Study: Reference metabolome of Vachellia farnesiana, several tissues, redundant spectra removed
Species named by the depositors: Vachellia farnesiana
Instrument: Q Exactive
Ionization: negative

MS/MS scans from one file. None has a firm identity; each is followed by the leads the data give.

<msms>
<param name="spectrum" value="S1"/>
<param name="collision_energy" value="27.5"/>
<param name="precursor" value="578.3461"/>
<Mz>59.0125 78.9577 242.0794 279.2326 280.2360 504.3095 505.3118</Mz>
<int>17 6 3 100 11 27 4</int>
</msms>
A weak lead: LPC 18:2, C26H50NO7P, [M+CH3COO]-. Confidence 0.50.
Annotated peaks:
m/z 504.3095 C25H47NO7P-
m/z 279.2326 C18H31O2-

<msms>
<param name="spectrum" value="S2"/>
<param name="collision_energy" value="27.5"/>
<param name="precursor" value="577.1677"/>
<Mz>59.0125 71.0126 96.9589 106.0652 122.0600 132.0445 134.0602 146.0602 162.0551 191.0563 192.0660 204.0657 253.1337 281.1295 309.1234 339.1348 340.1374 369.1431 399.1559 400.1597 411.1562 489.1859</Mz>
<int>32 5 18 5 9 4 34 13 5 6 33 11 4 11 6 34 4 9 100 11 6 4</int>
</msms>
Ranked ion formulas (unconfirmed): C18H35N4O13P2-, score 0.36.

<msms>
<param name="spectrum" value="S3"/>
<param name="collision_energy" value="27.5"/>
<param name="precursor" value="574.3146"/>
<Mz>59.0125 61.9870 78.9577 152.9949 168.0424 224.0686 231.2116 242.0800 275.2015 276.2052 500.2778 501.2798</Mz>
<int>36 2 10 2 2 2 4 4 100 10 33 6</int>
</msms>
Ion C28H49NO9P-, likely [M+CH3COO]- of C26H46NO7P; structure open. Likely class: Glycerophospholipids. Confidence 0.88.
Annotated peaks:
m/z 500.2778 C25H43NO7P-
m/z 275.2015 C18H27O2-
m/z 242.0800 C7H17NO6P-

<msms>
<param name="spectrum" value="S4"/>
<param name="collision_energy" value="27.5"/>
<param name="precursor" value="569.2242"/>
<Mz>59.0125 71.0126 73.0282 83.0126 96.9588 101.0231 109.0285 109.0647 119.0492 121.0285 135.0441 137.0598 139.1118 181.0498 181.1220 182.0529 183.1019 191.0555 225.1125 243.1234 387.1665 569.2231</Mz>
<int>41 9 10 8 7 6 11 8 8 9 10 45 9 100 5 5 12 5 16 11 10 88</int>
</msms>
Ranked ion formulas (unconfirmed): C28H33N4O9-, score 0.09.

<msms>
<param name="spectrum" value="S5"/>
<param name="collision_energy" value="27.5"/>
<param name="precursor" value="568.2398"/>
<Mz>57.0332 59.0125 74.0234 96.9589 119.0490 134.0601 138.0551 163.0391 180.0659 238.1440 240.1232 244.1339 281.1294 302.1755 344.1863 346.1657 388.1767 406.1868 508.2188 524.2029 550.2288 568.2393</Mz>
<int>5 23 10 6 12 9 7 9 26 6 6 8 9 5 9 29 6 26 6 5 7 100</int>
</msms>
Best ion formula, uncertain: C27H38NO12-.

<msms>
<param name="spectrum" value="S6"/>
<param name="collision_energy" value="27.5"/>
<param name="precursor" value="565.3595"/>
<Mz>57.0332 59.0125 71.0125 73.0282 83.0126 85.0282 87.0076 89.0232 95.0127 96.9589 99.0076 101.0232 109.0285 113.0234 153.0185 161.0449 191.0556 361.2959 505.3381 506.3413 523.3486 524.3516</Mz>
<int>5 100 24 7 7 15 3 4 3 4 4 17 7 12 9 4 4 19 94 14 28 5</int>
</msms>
Losses from the precursor: C2H2O to 523.3486, C2H4O2 to 505.3381.

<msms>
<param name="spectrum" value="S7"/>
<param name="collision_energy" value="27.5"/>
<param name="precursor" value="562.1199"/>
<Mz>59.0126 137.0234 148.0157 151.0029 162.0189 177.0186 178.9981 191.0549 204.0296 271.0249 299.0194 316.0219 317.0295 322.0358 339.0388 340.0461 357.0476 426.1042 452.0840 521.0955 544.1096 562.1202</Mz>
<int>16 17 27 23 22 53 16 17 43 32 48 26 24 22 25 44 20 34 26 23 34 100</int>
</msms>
Best ion formula, uncertain: C25H24NO14-. Confidence 0.59.
Annotated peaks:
m/z 562.1202 C25H24NO14- (precursor)
m/z 544.1096 C25H22NO13-
m/z 521.0955 C23H21O14-
m/z 452.0840 C19H18NO12-
m/z 426.1042 C18H20NO11-
m/z 357.0476 C14H13O11-
m/z 340.0461 C17H10NO7-
m/z 339.0388 C17H9NO7-•
m/z 316.0219 C15H8O8-•
m/z 204.0296 C10H6NO4-
m/z 177.0186 C9H5O4-

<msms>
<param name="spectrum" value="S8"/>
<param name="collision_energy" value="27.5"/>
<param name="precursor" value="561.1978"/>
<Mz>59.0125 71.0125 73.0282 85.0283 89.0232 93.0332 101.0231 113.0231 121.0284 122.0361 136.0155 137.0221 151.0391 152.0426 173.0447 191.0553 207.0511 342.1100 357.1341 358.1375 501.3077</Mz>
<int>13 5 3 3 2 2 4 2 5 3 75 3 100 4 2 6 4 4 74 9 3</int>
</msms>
Unknown.

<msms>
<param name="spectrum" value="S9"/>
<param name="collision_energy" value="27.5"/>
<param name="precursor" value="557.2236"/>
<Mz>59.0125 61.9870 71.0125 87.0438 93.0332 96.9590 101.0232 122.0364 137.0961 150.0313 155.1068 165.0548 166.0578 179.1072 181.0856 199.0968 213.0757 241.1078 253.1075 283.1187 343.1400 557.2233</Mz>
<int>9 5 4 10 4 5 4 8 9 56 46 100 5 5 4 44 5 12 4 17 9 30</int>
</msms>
Small ions: 150.0313 C6H4N3O2-, 122.0364 C5H4N3O-.

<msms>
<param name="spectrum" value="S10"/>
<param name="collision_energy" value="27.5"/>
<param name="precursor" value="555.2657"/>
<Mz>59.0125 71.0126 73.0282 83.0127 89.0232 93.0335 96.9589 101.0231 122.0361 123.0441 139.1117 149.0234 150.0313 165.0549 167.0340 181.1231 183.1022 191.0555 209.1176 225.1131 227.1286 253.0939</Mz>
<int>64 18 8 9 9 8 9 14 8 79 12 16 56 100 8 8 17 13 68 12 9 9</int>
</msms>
Small ions: 150.0313 C6H4N3O2-, 122.0361 C5H4N3O-.

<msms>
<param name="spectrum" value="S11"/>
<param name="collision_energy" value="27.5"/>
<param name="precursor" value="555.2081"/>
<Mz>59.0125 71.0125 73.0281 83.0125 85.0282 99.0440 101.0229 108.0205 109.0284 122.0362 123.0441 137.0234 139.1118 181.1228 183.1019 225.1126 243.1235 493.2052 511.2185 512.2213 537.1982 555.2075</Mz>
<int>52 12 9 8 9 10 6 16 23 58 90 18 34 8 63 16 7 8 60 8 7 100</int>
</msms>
Losses from the precursor: CO2 to 511.2185. Small ions: 122.0362 C5H4N3O-, 108.0205 C4H2N3O-.

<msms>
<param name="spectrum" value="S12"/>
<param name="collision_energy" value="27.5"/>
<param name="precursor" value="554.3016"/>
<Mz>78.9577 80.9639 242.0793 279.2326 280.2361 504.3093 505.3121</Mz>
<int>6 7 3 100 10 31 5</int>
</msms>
Probably LPC 18:2, C26H50NO7P, as [M+Cl]-. Confidence 0.71.
Annotated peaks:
m/z 279.2326 C18H31O2-

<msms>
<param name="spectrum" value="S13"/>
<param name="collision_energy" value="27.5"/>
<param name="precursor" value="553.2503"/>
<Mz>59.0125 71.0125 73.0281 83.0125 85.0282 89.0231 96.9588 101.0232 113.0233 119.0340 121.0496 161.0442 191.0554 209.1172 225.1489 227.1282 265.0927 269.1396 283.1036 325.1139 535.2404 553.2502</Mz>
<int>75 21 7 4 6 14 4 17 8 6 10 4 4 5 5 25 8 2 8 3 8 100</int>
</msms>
Losses from the precursor: H2O to 535.2404. Ranked ion formulas (unconfirmed): C25H37N4O10-, score 0.12.

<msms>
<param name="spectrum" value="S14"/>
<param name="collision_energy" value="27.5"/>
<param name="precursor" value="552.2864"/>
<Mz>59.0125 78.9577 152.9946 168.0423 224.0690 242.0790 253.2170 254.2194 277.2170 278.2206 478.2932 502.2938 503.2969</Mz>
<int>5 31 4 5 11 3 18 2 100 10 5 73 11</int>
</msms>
A weak lead: LPC 18:3, C26H48NO7P, [M+Cl]-. Confidence 0.59.
Annotated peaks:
m/z 277.2170 C18H29O2-
m/z 253.2170 C16H29O2-

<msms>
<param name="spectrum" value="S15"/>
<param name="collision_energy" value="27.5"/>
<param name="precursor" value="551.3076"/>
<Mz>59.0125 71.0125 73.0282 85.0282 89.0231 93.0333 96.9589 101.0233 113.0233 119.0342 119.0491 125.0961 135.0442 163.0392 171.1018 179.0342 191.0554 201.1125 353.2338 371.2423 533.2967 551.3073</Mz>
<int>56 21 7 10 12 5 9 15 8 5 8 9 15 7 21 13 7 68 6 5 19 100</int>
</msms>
Losses from the precursor: H2O to 533.2967. Ranked ion formulas (unconfirmed): C27H43N4O8-, score 0.22.

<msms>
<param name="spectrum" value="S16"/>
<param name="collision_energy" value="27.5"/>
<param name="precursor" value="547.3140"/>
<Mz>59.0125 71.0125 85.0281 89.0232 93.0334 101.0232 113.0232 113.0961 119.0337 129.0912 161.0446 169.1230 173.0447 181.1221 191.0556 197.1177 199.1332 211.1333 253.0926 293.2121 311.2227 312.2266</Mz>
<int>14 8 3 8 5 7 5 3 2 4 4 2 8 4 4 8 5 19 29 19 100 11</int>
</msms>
Ion C27H47O11-, likely [M-H]- of C27H48O11; structure open. Confidence 0.83.
Annotated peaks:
m/z 311.2227 C18H31O4-
m/z 293.2121 C18H29O3-
m/z 253.0926 C9H17O8-
m/z 211.1333 C12H19O3-
m/z 197.1177 C11H17O3-

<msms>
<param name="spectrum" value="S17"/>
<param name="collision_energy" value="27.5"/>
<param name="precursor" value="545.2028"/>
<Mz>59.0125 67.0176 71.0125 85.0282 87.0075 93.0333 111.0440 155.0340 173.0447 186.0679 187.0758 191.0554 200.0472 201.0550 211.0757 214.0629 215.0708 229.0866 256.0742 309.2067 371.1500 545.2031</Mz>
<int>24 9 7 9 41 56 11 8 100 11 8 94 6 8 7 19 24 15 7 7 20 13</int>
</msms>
Ion C28H33O11-, likely [M-H]- of C28H34O11; structure open. Confidence 0.80.
Annotated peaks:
m/z 545.2031 C28H33O11- (precursor)
m/z 371.1500 C21H23O6-
m/z 229.0866 C14H13O3-
m/z 215.0708 C13H11O3-
m/z 214.0629 C13H10O3-•
m/z 201.0550 C12H9O3-
m/z 191.0554 C7H11O6-
m/z 187.0758 C12H11O2-
m/z 186.0679 C12H10O2-•
m/z 173.0447 C7H9O5-

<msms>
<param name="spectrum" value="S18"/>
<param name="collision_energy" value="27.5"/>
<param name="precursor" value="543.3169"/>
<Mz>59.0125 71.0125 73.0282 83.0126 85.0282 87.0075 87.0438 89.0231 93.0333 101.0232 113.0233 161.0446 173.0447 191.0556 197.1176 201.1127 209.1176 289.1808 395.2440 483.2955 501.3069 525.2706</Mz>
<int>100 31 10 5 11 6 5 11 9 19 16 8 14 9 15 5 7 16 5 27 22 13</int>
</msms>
Losses from the precursor: C2H2O to 501.3069, C2H4O2 to 483.2955.

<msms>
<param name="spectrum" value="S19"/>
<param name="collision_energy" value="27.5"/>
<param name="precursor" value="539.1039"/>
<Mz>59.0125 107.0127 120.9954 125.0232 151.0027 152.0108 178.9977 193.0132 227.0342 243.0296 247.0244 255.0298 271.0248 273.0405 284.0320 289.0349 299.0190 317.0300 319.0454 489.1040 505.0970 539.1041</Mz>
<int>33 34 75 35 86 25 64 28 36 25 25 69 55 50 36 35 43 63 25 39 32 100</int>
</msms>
Ion formula C23H23O15-; adduct and structure open.

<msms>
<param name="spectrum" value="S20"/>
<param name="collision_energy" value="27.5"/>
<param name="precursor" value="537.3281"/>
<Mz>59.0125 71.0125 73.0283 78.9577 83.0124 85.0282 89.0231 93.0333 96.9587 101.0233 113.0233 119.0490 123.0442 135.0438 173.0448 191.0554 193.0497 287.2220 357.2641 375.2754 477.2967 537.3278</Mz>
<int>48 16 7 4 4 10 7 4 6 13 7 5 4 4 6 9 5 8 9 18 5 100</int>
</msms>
Losses from the precursor: C6H10O5 to 375.2754. Ranked ion formulas (unconfirmed): C27H45N4O7-, score 0.13.

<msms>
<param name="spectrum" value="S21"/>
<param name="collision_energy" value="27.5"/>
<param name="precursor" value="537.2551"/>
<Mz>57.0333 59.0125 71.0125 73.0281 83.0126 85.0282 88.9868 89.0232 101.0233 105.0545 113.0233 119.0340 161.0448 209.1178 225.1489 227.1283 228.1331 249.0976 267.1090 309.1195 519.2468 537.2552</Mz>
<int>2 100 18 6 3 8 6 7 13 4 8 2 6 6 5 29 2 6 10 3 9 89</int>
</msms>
Best ion formula, uncertain: C24H41O13-. This spectrum alone may not be enough to confirm it.

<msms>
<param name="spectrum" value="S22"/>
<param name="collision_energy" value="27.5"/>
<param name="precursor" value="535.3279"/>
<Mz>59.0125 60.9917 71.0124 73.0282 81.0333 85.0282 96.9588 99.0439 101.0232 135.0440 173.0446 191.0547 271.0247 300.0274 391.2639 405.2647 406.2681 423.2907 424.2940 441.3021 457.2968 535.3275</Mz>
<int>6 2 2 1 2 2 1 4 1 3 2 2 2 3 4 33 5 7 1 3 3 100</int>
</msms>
Best ion formula, uncertain: C30H47O8-. Confidence 0.83.
Annotated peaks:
m/z 535.3275 C30H47O8- (precursor)
m/z 457.2968 C28H41O5-
m/z 441.3021 C28H41O4-
m/z 423.2907 C28H39O3-
m/z 405.2647 C24H37O5-
m/z 391.2639 C27H35O2-
